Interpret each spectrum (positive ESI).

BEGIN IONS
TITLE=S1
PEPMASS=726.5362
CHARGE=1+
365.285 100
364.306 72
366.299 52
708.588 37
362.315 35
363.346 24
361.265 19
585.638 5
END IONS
The ion is C41H75NO7P+. What was isolated is the M+2 isotope of that ion. RT 20.8 min.

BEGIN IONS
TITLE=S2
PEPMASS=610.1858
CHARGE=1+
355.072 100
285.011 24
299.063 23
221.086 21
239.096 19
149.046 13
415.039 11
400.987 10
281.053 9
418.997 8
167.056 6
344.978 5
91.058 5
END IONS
Reads as siloxane background ion. RT 20.8 min.

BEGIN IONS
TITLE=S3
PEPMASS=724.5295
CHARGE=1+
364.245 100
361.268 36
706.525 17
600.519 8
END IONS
Ion formula probably C41H75NO7P+. RT 20.9 min.

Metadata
Organism or sample type: Homo sapiens
Instrument: LTQ Orbitrap Velos
Preparation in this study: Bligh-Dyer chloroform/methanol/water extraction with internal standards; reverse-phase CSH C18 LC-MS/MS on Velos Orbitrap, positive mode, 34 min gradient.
Treatment: mock infection
Material: cells
Strain: HEK293T-ACE2
Data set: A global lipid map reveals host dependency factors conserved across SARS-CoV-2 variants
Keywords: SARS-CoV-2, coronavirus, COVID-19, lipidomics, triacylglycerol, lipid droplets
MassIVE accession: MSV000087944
